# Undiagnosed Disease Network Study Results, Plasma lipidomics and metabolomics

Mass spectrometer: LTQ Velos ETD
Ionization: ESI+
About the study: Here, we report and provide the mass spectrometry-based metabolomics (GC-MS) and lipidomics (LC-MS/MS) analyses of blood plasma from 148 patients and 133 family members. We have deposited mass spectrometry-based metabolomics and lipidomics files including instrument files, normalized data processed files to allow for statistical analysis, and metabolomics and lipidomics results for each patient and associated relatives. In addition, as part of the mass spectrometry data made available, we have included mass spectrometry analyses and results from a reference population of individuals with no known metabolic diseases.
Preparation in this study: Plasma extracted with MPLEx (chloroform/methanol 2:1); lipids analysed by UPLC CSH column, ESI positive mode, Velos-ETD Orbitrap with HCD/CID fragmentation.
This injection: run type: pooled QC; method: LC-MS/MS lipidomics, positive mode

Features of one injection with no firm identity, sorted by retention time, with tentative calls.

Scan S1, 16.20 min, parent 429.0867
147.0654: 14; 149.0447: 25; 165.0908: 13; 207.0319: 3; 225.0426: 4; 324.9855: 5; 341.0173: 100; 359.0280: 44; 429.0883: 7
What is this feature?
Likely siloxane background ion. Estimated probability 0.95.

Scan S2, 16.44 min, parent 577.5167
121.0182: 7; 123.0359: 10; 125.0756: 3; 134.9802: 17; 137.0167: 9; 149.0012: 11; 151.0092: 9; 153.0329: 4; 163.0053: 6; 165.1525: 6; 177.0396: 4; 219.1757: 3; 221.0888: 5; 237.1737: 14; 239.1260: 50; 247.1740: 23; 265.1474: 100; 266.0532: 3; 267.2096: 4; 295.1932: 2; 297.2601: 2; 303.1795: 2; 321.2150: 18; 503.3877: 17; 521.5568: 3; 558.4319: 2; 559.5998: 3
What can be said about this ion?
Composition C37H69O4+; not identified further. This scan alone may not settle the call.

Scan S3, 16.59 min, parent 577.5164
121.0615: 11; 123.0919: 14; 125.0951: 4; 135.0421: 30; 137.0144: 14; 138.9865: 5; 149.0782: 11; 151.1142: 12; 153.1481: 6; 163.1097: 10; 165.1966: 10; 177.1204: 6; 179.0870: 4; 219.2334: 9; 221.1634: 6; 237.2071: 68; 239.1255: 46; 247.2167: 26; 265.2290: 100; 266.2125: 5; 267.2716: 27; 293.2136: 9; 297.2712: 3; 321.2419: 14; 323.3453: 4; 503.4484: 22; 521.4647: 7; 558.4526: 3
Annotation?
Composition C37H69O4+; not identified further. This scan alone may not settle the call.

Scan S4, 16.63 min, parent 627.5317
91.0538: 18 "C7H7+"; 93.0694: 11 "C7H9+"; 95.0851: 29 "C7H11+"; 97.1007: 10 "C7H13+"; 105.0695: 16 "C8H9+"; 107.0853: 6 "C8H11+"; 109.1009: 16 "C8H13+"; 111.1165: 5 "C8H15+"; 117.0695: 7 "C9H9+"; 119.0852: 22 "C9H11+"; 121.1009: 10 "C9H13+"; 123.1166: 11 "C9H15+"; 131.0853: 9 "C10H11+"; 133.1009: 17 "C10H13+"; 135.1168: 5 "C10H15+"; 137.1324: 5 "C10H17+"; 145.1007: 5 "C11H13+"; 147.1165: 9 "C11H15+"; 157.1011: 5 "C12H13+"; 161.1322: 5 "C12H17+"; 171.1165: 5 "C13H15+"; 175.1478: 4 "C13H19+"; 203.1790: 20 "C15H23+"; 267.2676: 6 "C18H35O+"; 269.2258: 5 "C20H29+"; 341.3042: 100 "C21H41O3+"; 395.3148: 11 "C24H43O4+"; 627.5338: 41 "precursor"
Annotation?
Ion formula probably C41H71O4+.

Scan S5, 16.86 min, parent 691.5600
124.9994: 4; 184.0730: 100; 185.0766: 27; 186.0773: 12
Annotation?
Likely inorganic or metal-containing ion. This scan alone may not settle the call. Estimated probability 0.78.

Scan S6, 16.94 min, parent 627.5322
91.0538: 19 "C7H7+"; 93.0694: 11 "C7H9+"; 95.0851: 31 "C7H11+"; 97.0644: 4; 97.1007: 10 "C7H13+"; 105.0695: 18 "C8H9+"; 107.0852: 8 "C8H11+"; 109.1009: 19 "C8H13+"; 111.1164: 5 "C8H15+"; 117.0695: 8 "C9H9+"; 119.0853: 23 "C9H11+"; 121.1008: 9 "C9H13+"; 123.1165: 10 "C9H15+"; 131.0853: 10 "C10H11+"; 133.1009: 19 "C10H13+"; 137.1325: 5 "C10H17+"; 145.1007: 5 "C11H13+"; 147.1166: 9 "C11H15+"; 157.1006: 5 "C12H13+"; 159.1165: 3; 161.1322: 5 "C12H17+"; 171.1165: 5 "C13H15+"; 203.1791: 20 "C15H23+"; 267.2681: 6 "C18H35O+"; 269.2260: 6 "C20H29+"; 341.3042: 100 "C21H41O3+"; 395.3151: 11 "C24H43O4+"; 627.5340: 41 "precursor"
Best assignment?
Ion formula probably C41H71O4+.

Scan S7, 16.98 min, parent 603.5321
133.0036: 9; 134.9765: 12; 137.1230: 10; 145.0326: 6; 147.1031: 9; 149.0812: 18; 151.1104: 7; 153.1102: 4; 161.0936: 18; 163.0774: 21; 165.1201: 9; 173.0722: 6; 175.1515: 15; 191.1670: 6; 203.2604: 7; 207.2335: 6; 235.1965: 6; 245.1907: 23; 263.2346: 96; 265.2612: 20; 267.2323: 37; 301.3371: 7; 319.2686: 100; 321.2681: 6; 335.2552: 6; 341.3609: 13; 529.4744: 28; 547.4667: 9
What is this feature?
Ion formula probably C39H71O4+.

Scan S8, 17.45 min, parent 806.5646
184.0387: 100 "C11H6NO2+"; 621.5236: 3; 622.5057: 19 "C38H71O4P+•"; 623.6055: 5; 745.5949: 11; 746.4881: 98 "C43H71O8P+•"; 747.4521: 34
Best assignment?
Probably PC 38:6, C46H80NO8P, as [M+H]+. Estimated probability 0.81.

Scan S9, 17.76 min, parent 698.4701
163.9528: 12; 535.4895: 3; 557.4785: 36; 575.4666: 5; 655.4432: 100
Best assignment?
Composition C36H70NNaO8P+; not identified further. This scan alone may not settle the call. Much of the strong signal is not assigned to this ion.

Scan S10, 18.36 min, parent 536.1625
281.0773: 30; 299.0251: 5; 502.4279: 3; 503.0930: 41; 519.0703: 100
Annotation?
Likely siloxane background ion. This scan alone may not settle the call. Estimated probability 0.93.

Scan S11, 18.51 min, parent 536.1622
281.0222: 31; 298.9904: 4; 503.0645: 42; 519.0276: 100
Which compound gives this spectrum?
Likely siloxane background ion. This scan alone may not settle the call. Estimated probability 0.93.

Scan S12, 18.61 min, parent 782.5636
183.9991: 100 "C3H7NO6P+"; 597.4158: 2; 598.4099: 9; 599.4645: 6; 721.4448: 6; 722.3863: 54; 723.3955: 26
What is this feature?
Probably PC 36:4, C44H80NO8P, as [M+H]+. Estimated probability 0.81.

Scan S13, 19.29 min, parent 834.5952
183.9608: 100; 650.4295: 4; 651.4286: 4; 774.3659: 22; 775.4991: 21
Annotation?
Ion formula probably C48H85NO8P+. This scan alone may not settle the call. Much of the strong signal is not assigned to this ion.

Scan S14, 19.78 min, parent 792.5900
184.0070: 100; 506.2869: 2; 526.2900: 10 "C27H45NO7P+"; 612.5457: 2; 651.4825: 22; 731.5844: 5; 732.4697: 52; 733.4550: 18
Identity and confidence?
Ion formula probably C46H83NO7P+. Estimated probability 0.61.

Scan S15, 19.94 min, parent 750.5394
361.2875: 26 "C27H37+"; 364.2679: 47; 387.3022: 25; 390.2657: 100; 609.4897: 5; 732.5167: 16
Identity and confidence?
Ion formula probably C43H77NO7P+. Estimated probability 0.80.

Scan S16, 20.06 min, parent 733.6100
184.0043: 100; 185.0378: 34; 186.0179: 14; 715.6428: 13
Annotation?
Ion formula probably C41H84N2O6P+. The selected precursor is its M+2 isotope peak.

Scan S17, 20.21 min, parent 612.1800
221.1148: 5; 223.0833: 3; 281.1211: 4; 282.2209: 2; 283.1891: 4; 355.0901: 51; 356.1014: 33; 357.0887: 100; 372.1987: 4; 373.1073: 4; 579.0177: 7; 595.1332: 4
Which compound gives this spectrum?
Ranked ion formulas (unconfirmed): C29H30N3O12+, score 0.12.

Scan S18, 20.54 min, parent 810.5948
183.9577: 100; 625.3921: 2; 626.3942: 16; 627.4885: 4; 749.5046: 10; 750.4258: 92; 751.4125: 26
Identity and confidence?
Ion formula probably C46H85NO8P+. Much of the strong signal is not assigned to this ion.

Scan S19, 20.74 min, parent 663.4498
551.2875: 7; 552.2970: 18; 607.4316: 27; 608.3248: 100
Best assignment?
Composition C42H64O4P+; not identified further. This scan alone may not settle the call. Much of the strong signal is not assigned to this ion.
